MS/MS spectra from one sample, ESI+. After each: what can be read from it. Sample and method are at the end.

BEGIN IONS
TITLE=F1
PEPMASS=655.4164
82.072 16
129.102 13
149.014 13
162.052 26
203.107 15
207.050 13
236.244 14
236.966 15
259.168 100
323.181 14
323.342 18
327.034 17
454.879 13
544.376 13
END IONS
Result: No formula scored well. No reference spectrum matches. tR 8.0 min.

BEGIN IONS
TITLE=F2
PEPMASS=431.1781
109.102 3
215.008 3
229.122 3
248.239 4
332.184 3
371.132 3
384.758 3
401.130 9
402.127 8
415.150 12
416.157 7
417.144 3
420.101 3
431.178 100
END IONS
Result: By mass alone: 109.102 C8H13+. No formula scored well. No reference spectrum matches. tR 9.8 min.

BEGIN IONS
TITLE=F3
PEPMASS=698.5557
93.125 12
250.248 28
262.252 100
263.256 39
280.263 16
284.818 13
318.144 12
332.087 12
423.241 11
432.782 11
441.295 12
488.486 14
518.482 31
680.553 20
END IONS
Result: Likely formula C40H75NO8 ([M+H]+, ion C40H76NO8+). tR 10.1 min.

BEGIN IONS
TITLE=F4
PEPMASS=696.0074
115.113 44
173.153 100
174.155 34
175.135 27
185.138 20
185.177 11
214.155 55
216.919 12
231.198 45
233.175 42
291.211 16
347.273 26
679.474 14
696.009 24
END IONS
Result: By mass alone: 115.113 C7H15O+. No formula scored well. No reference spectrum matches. tR 10.8 min.

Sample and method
Organism: Homo sapiens
Acquired on: maXis
Sample metadata: material: sputum; method: C18 reversed-phase, positive ESI, maXis qTOF
Data set: Cross Sectional CF Sputum Samples
Repository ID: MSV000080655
